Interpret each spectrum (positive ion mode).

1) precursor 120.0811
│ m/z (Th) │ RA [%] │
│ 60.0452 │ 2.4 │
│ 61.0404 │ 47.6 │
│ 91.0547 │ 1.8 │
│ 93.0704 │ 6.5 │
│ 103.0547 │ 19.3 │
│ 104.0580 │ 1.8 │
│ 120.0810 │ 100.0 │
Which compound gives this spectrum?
Composition C8H10N+; not identified further. Retention time: 31 s.

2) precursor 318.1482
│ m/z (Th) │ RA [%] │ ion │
│ 70.0658 │ 100.0 │ C4H8N+ │
│ 72.0816 │ 8.4 │ C4H10N+ │
│ 84.0451 │ 15.8 │ C4H6NO+ │
│ 85.0290 │ 20.7 │ C4H5O2+ │
│ 86.0970 │ 43.9 │ C5H12N+ │
│ 99.0447 │ 15.6 │ C5H7O2+ │
│ 102.0554 │ 84.3 │ C4H8NO2+ │
│ 104.0533 │ 16.2 │ C4H10NS+ │
│ 109.0289 │ 36.5 │ C6H5O2+ │
│ 117.0741 │ 5.8 │ C6H13S+ │
│ 120.0811 │ 64.7 │ C8H10N+ │
│ 127.0390 │ 8.7 │ C6H7O3+ │
│ 130.0501 │ 16.1 │ C5H8NO3+ │
│ 141.0546 │ 82.3 │ C7H9O3+ │
│ 143.1179 │ 11.4 │ C7H15N2O+ │
│ 144.0657 │ 31.6 │ C6H10NO3+ │
│ 145.0495 │ 8.1 │ C6H9O4+ │
│ 148.0603 │ 29.6 │ C5H10NO4+ │
│ 153.1023 │ 57.9 │ C8H13N2O+ │
│ 157.1335 │ 18.7 │ C8H17N2O+ │
│ 172.0608 │ 23.0 │ C7H10NO4+ │
│ 181.0860 │ 8.7 │ C10H13O3+ │
│ 201.1058 │ 43.7 │ C9H17N2OS+ │
│ 202.1096 │ 7.3 │  │
│ 221.0956 │ 14.4 │ C8H17N2O3S+ │
│ 229.1006 │ 28.9 │ C10H17N2O2S+ │
│ 271.9771 │ 18.2 │  │
│ 318.1486 │ 10.8 │ C13H24N3O4S+ precursor │
Best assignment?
Tentatively Pro-Met-Ala, CSCCC(NC(=O)C1CCCN1)C(=O)NC(C)C(=O)O or a related isomer (C13H23N3O4S, [M+H]+). Class: Carboxylic acids and derivatives. Retention time: 30 s.
Structure candidates for C13H23N3O4S [M+H]+, most likely first: 0.60 Pro-Met-Ala, CSCCC(NC(=O)C1CCCN1)C(=O)NC(C)C(=O)O | 0.40 not listed

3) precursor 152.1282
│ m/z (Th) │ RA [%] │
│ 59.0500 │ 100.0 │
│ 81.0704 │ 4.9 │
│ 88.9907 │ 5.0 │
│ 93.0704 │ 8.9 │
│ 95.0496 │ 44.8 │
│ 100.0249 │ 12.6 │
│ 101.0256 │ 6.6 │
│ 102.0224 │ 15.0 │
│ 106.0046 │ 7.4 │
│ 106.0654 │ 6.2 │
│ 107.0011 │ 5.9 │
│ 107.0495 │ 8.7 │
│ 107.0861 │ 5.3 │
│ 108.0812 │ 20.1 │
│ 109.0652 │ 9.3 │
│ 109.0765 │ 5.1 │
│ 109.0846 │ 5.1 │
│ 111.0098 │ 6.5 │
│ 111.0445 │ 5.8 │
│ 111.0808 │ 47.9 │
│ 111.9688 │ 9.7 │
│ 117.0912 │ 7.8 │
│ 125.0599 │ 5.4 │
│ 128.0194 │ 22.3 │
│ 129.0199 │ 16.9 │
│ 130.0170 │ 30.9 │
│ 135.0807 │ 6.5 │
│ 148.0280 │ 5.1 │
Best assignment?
Likely formula C6H14O3 ([M+NH4]+, ion C6H18NO3+). Much of the strong signal is not assigned to this ion. Retention time: 36 s.

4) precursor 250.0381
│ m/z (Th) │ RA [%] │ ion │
│ 61.0404 │ 6.2 │  │
│ 70.0658 │ 3.2 │  │
│ 83.0498 │ 3.6 │  │
│ 97.0653 │ 3.5 │  │
│ 107.0859 │ 48.4 │ C8H11+ │
│ 108.0893 │ 7.1 │  │
│ 116.0165 │ 3.1 │  │
│ 122.0197 │ 3.1 │  │
│ 125.0963 │ 100.0 │  │
│ 126.0994 │ 5.1 │  │
│ 137.0459 │ 33.0 │ C4H9O5+ │
│ 140.0166 │ 4.3 │ C6H6NOS+ │
│ 143.1068 │ 5.6 │  │
│ 144.0739 │ 5.4 │  │
│ 152.0705 │ 8.0 │ C8H10NO2+ │
│ 162.0219 │ 13.2 │ C5H8NO3S+ │
│ 169.0861 │ 4.9 │  │
│ 186.0217 │ 8.0 │ C7H8NO3S+ │
│ 204.0327 │ 7.1 │ C7H10NO4S+ │
│ 214.0167 │ 9.7 │ C8H8NO4S+ │
│ 215.0914 │ 23.7 │  │
│ 222.0430 │ 35.0 │ C7H12NO5S+ │
│ 222.9807 │ 3.2 │  │
│ 224.9240 │ 3.1 │  │
│ 232.1321 │ 2.8 │  │
│ 240.9554 │ 2.7 │  │
│ 244.7726 │ 3.1 │  │
│ 250.0381 │ 4.6 │ C8H12NO6S+ precursor │
Which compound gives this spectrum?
Ion formula probably C8H12NO6S+. Another ion of the same compound would help confirm this. Retention time: 36 s.

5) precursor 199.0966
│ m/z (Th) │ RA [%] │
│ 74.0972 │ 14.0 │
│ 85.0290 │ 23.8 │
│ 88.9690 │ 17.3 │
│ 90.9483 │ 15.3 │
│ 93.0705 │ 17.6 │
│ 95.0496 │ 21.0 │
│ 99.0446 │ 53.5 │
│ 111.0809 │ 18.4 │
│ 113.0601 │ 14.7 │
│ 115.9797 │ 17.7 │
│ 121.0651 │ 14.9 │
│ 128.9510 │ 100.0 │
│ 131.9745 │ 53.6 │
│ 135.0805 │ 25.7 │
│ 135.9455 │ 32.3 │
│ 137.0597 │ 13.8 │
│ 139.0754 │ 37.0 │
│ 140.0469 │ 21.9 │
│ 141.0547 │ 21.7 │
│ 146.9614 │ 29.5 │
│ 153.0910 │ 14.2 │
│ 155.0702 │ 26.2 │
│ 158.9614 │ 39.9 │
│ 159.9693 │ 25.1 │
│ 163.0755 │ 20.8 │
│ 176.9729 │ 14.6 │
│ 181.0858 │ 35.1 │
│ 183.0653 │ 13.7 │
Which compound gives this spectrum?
Composition C10H15O4+; not identified further. A better scan would help confirm this. Much of the strong signal is not assigned to this ion. Retention time: 39 s.

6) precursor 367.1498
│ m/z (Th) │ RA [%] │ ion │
│ 52.9008 │ 6.2 │  │
│ 53.0604 │ 5.8 │  │
│ 70.0658 │ 9.8 │ C4H8N+ │
│ 116.0710 │ 6.6 │ C5H10NO2+ │
│ 120.0810 │ 100.0 │ C8H10N+ │
│ 121.0843 │ 7.6 │  │
│ 130.0503 │ 8.3 │ C5H8NO3+ │
│ 136.0757 │ 74.8 │ C8H10NO+ │
│ 144.0812 │ 11.8 │ C10H10N+ │
│ 153.0546 │ 12.0 │ C8H9O3+ │
│ 159.0760 │ 8.5 │ C6H11N2O3+ │
│ 166.0863 │ 63.7 │ C9H12NO2+ │
│ 167.0891 │ 7.4 │  │
│ 171.0653 │ 19.2 │ C8H11O4+ │
│ 178.8748 │ 8.2 │  │
│ 182.0811 │ 22.9 │ C9H12NO3+ │
│ 187.0715 │ 15.4 │ C7H11N2O4+ │
│ 188.0703 │ 9.0 │ C11H10NO2+ │
│ 202.0864 │ 9.3 │ C12H12NO2+ │
│ 229.0969 │ 13.8 │ C13H13N2O2+ │
│ 229.9375 │ 8.4 │  │
│ 230.0818 │ 11.8 │ C13H12NO3+ │
│ 239.1025 │ 15.4 │ C11H15N2O4+ │
│ 264.9048 │ 8.0 │  │
│ 350.1318 │ 8.8 │  │
What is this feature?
Likely formula C17H22N2O7 ([M+H]+, ion C17H23N2O7+). A better scan would help confirm this. Retention time: 31 s.
Structure candidates for C17H22N2O7 [M+H]+, most likely first: 0.23 Tryptophan 2-C-mannoside, NC(Cc1c(C2OC(CO)C(O)C(O)C2O)[nH]c2ccccc12)C(=O)O | 0.06 1-beta-D-Glucopyranosyl-L-tryptophan, NC(Cc1cn(C2OC(CO)C(O)C(O)C2O)c2ccccc12)C(=O)O | 0.71 not listed

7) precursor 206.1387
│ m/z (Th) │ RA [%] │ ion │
│ 71.0498 │ 15.5 │ C4H7O+ │
│ 79.0549 │ 15.1 │ C6H7+ │
│ 81.0705 │ 26.5 │ C6H9+ │
│ 83.0498 │ 24.4 │ C5H7O+ │
│ 84.9603 │ 18.9 │  │
│ 90.9482 │ 18.1 │  │
│ 93.0704 │ 9.1 │ C7H9+ │
│ 95.0496 │ 25.9 │ C6H7O+ │
│ 97.0653 │ 8.0 │ C6H9O+ │
│ 111.0808 │ 68.0 │ C7H11O+ │
│ 113.0600 │ 100.0 │ C6H9O2+ │
│ 114.0633 │ 9.5 │  │
│ 116.0532 │ 15.5 │  │
│ 125.0599 │ 38.8 │ C7H9O2+ │
│ 125.9864 │ 7.7 │  │
│ 129.0547 │ 13.5 │ C6H9O3+ │
│ 137.0459 │ 51.6 │  │
│ 146.0603 │ 13.3 │  │
│ 153.0547 │ 13.6 │  │
│ 153.0910 │ 89.3 │ C9H13O2+ │
│ 156.9748 │ 8.4 │  │
│ 171.0651 │ 89.4 │  │
│ 171.1016 │ 23.4 │ C9H15O3+ │
│ 172.0687 │ 8.5 │  │
│ 177.9673 │ 17.6 │  │
│ 184.9696 │ 25.0 │  │
│ 189.0760 │ 9.6 │  │
│ 202.9802 │ 8.1 │  │
Best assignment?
Ion formula probably C9H20NO4+. Retention time: 35 s.

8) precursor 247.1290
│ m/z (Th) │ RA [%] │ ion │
│ 69.0706 │ 7.8 │ C5H9+ │
│ 70.0295 │ 2.7 │  │
│ 85.0403 │ 4.4 │ C3H5N2O+ │
│ 86.0970 │ 100.0 │ C5H12N+ │
│ 87.1003 │ 4.3 │  │
│ 88.0399 │ 60.6 │ C3H6NO2+ │
│ 98.0242 │ 2.7 │  │
│ 110.0240 │ 8.3 │ C5H4NO2+ │
│ 113.1076 │ 6.3 │ C6H13N2+ │
│ 124.0397 │ 3.2 │  │
│ 124.0873 │ 4.4 │  │
│ 132.1021 │ 89.4 │ C6H14NO2+ │
│ 133.1053 │ 6.9 │  │
│ 138.0915 │ 3.7 │  │
│ 141.1023 │ 33.3 │ C7H13N2O+ │
│ 156.1021 │ 6.0 │ C8H14NO2+ │
│ 166.0864 │ 32.7 │ C9H12NO2+ │
│ 167.0899 │ 3.2 │  │
│ 183.1129 │ 13.2 │ C9H15N2O2+ │
│ 184.0970 │ 6.1 │ C9H14NO3+ │
│ 187.1078 │ 24.1 │ C8H15N2O3+ │
│ 201.1234 │ 67.8 │ C9H17N2O3+ │
│ 202.1270 │ 5.8 │  │
│ 212.0918 │ 27.8 │ C10H14NO4+ │
│ 213.0957 │ 3.7 │  │
│ 224.9276 │ 3.1 │  │
│ 229.1183 │ 9.6 │ C10H17N2O4+ │
│ 247.1290 │ 19.5 │ C10H19N2O5+ precursor │
Annotation?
Likely formula C10H18N2O5 ([M+H]+, ion C10H19N2O5+). Class: Carboxylic acids and derivatives. Retention time: 41 s.
Structure candidates for C10H18N2O5 [M+H]+, most likely first: 0.23 Asp-Ile, CCC(C)C(NC(=O)C(N)CC(=O)O)C(=O)O | 0.15 aspartylleucine, CC(C)CC(NC(=O)C(N)CC(=O)O)C(=O)O | 0.62 not listed

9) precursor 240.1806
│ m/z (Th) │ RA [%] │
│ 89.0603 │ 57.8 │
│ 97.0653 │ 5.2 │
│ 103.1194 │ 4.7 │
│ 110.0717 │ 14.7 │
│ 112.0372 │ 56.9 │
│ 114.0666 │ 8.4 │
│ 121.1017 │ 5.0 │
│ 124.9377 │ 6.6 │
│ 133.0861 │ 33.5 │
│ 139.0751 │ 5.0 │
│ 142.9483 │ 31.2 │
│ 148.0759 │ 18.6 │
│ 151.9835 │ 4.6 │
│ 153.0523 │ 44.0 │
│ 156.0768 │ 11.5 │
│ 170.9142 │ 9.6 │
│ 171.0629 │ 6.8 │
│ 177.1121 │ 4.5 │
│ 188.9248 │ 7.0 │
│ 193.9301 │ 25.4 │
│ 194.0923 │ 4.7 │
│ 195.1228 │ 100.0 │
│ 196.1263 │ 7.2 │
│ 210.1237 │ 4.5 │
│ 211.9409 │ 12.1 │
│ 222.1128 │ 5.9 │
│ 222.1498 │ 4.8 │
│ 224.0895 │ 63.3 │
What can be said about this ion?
Tentatively 3,6,9,12-Tetraoxatetradecan-1-ol, CCOCCOCCOCCOCCO (C10H22O5, [M+NH4]+). Retention time: 34 s.

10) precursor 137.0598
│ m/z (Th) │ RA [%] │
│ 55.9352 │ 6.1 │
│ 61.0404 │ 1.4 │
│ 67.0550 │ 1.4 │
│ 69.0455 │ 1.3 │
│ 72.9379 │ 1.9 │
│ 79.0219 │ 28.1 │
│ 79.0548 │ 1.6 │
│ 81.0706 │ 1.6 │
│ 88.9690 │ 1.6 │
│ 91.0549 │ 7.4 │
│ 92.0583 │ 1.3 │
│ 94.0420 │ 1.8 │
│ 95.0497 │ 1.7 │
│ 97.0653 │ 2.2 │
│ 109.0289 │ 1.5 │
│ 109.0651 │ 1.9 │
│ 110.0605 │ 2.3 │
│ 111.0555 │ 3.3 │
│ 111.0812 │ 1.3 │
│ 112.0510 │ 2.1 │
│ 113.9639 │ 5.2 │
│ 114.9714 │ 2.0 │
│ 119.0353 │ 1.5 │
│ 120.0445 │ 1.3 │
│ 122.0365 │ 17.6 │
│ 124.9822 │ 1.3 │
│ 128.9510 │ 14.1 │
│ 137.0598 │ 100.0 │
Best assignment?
Composition C8H9O2+; not identified further. Retention time: 33 s.

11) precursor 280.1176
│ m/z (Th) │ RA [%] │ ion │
│ 69.0343 │ 8.6 │ C4H5O+ │
│ 85.0290 │ 11.9 │ C4H5O2+ │
│ 87.0320 │ 17.1 │  │
│ 91.0548 │ 20.1 │ C7H7+ │
│ 95.0495 │ 11.6 │ C6H7O+ │
│ 97.0290 │ 9.9 │ C5H5O2+ │
│ 108.0448 │ 8.2 │ C6H6NO+ │
│ 120.0810 │ 62.6 │ C8H10N+ │
│ 121.9340 │ 8.4 │  │
│ 123.0794 │ 17.4 │  │
│ 130.0653 │ 14.6 │ C9H8N+ │
│ 131.0579 │ 35.3 │  │
│ 132.0809 │ 24.4 │ C9H10N+ │
│ 137.0459 │ 15.1 │  │
│ 143.9078 │ 7.9 │  │
│ 144.0808 │ 8.6 │ C10H10N+ │
│ 149.0237 │ 26.5 │ C8H5O3+ │
│ 162.9885 │ 8.9 │  │
│ 216.1015 │ 16.8 │  │
│ 219.0570 │ 26.9 │  │
│ 220.0604 │ 12.8 │  │
│ 221.0896 │ 82.8 │  │
│ 234.1126 │ 100.0 │ C13H16NO3+ │
│ 235.1161 │ 10.2 │  │
│ 252.1241 │ 12.8 │ C13H18NO4+ │
│ 262.1079 │ 58.4 │ C14H16NO4+ │
│ 263.1109 │ 12.0 │  │
│ 280.1183 │ 47.7 │ C14H18NO5+ precursor │
What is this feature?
Ion formula probably C14H18NO5+. Retention time: 33 s.

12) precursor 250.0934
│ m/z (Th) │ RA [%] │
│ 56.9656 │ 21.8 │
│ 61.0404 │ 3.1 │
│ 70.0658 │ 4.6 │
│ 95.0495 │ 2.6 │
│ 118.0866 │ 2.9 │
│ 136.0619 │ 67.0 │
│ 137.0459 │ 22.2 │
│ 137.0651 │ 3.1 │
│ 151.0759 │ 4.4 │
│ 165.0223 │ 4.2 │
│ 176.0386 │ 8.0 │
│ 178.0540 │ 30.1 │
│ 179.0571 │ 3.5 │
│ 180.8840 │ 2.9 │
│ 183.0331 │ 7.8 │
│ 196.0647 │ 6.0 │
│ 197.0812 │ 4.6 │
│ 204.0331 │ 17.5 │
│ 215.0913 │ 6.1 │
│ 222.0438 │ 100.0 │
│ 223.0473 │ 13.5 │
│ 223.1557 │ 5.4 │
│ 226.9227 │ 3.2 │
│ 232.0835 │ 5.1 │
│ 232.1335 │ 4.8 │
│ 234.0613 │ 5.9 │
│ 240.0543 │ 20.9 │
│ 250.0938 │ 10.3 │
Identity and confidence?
Composition C10H12N5O3+; not identified further. A better scan would help confirm this. Much of the strong signal is not assigned to this ion. Retention time: 31 s.

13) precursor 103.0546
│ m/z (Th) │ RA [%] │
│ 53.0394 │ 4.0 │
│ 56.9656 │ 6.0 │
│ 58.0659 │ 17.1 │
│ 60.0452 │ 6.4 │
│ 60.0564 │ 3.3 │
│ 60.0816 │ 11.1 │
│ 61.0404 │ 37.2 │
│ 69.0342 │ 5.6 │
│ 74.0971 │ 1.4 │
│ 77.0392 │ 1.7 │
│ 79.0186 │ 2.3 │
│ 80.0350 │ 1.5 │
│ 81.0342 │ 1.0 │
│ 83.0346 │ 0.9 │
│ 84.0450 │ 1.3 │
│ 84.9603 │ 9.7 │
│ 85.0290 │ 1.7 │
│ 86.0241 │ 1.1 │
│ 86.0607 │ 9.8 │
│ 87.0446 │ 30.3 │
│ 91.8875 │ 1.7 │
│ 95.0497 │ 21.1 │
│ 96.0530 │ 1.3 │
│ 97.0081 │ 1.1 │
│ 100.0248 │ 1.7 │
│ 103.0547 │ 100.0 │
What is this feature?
Ion formula probably C8H7+. The call may need more than this one scan. Much of the strong signal is not assigned to this ion. Retention time: 31 s.

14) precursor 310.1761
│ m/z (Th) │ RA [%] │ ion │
│ 70.0658 │ 75.1 │ C4H8N+ │
│ 71.0692 │ 3.1 │  │
│ 98.0605 │ 17.3 │ C5H8NO+ │
│ 116.0709 │ 22.4 │ C5H10NO2+ │
│ 126.0552 │ 25.0 │ C6H8NO2+ │
│ 136.0757 │ 3.5 │  │
│ 165.0549 │ 4.7 │ C9H9O3+ │
│ 167.1180 │ 5.8 │ C9H15N2O+ │
│ 180.0405 │ 3.0 │  │
│ 182.0811 │ 4.7 │ C9H12NO3+ │
│ 195.1129 │ 15.2 │ C10H15N2O2+ │
│ 212.9360 │ 2.7 │  │
│ 213.1234 │ 100.0 │ C10H17N2O3+ │
│ 214.1270 │ 12.4 │  │
│ 310.1761 │ 37.6 │ C15H24N3O4+ precursor │
What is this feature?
Likely Pro-Pro-Pro, O=C(O)C1CCCN1C(=O)C1CCCN1C(=O)C1CCCN1 or a close isomer (C15H23N3O4, [M+H]+). Class: Polypeptides. Retention time: 35 s.
Structure candidates for C15H23N3O4 [M+H]+, most likely first: 0.78 Pro-Pro-Pro, O=C(O)C1CCCN1C(=O)C1CCCN1C(=O)C1CCCN1 | 0.22 not listed

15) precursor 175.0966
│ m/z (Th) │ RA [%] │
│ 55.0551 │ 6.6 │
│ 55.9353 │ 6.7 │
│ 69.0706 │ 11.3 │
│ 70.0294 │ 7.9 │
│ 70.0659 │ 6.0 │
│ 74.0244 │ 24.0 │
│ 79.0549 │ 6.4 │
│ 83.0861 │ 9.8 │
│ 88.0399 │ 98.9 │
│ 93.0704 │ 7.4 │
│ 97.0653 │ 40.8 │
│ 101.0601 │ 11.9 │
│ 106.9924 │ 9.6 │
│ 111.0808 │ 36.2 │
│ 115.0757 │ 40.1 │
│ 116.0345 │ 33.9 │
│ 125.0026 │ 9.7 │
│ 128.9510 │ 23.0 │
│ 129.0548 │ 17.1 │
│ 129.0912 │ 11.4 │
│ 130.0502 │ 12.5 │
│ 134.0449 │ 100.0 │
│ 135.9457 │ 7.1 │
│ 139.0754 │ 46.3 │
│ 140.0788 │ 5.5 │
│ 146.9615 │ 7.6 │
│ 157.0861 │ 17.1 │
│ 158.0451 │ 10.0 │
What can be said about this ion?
Likely formula C8H14O4 ([M+H]+, ion C8H15O4+). Much of the strong signal is not assigned to this ion. Retention time: 30 s.

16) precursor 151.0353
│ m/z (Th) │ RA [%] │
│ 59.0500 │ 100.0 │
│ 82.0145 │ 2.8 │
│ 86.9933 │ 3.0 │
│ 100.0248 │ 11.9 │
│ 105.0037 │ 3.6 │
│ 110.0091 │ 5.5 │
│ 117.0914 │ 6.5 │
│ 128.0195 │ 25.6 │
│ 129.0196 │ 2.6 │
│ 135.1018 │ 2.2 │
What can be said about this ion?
Probably not a sample metabolite as such: magnesium adduct ion, MgC5H7N2O2+. A better scan would help confirm this. Retention time: 38 s.

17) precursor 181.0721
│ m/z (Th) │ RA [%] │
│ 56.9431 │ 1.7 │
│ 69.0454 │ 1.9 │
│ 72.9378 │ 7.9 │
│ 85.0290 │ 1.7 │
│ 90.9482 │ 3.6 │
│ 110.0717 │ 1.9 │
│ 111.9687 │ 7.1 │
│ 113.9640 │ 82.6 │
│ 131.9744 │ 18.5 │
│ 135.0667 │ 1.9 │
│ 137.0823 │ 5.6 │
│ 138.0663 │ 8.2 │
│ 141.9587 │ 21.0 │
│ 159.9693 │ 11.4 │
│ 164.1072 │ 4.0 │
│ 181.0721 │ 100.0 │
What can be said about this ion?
Composition C7H9N4O2+; not identified further. Much of the strong signal is not assigned to this ion. Retention time: 40 s.

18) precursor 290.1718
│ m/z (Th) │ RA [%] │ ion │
│ 57.0344 │ 7.3 │ C3H5O+ │
│ 60.0815 │ 23.7 │ C3H10N+ │
│ 61.0405 │ 9.0 │  │
│ 70.0658 │ 7.6 │ C4H8N+ │
│ 85.0290 │ 70.6 │ C4H5O2+ │
│ 86.0970 │ 33.7 │ C5H12N+ │
│ 99.0447 │ 7.8 │ C5H7O2+ │
│ 101.0603 │ 20.8 │ C5H9O2+ │
│ 103.0396 │ 7.7 │ C4H7O3+ │
│ 113.1542 │ 10.7 │  │
│ 129.0548 │ 39.4 │ C6H9O3+ │
│ 144.9044 │ 7.8 │  │
│ 144.9260 │ 7.6 │  │
│ 169.0858 │ 17.1 │ C9H13O3+ │
│ 170.9137 │ 12.0 │  │
│ 171.1012 │ 8.7 │  │
│ 173.1286 │ 73.2 │ C8H17N2O2+ │
│ 177.0870 │ 15.1 │ C6H13N2O4+ │
│ 181.0096 │ 8.6 │  │
│ 183.8230 │ 8.3 │  │
│ 201.1236 │ 18.2 │ C9H17N2O3+ │
│ 210.7894 │ 10.1 │  │
│ 231.0867 │ 31.2 │  │
│ 248.8845 │ 7.6 │  │
│ 248.9009 │ 13.5 │  │
│ 250.8806 │ 32.2 │  │
│ 253.0493 │ 7.8 │  │
│ 268.8910 │ 100.0 │  │
Best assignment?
Ion formula probably C12H24N3O5+. A better scan would help confirm this. Retention time: 35 s.
Structure candidates for C12H23N3O5 [M+H]+, most likely first: 0.29 Ile-Ser-Ala, CCC(C)C(N)C(=O)NC(CO)C(=O)NC(C)C(=O)O | 0.06 Leu-Ser-Ala, CC(C)CC(N)C(=O)NC(CO)C(=O)NC(C)C(=O)O | 0.65 not listed

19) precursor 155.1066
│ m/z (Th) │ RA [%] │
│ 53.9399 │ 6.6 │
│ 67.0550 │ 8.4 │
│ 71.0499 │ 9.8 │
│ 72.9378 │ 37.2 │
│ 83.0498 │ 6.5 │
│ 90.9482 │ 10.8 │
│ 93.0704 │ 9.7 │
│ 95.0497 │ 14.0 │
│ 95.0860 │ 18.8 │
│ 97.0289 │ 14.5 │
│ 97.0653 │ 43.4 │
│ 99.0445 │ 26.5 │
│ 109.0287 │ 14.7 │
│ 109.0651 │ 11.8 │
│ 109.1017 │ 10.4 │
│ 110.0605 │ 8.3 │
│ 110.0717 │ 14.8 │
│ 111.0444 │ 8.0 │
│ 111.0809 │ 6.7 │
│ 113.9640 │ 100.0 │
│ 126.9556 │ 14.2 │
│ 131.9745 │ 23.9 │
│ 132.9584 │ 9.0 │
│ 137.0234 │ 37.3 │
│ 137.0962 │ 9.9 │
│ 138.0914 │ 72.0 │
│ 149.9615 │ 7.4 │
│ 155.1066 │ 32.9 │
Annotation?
Likely formula C9H14O2 ([M+H]+, ion C9H15O2+). Much of the strong signal is not assigned to this ion. Retention time: 35 s.

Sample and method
Source given for the study: Homo sapiens
MS platform: Q Exactive
Study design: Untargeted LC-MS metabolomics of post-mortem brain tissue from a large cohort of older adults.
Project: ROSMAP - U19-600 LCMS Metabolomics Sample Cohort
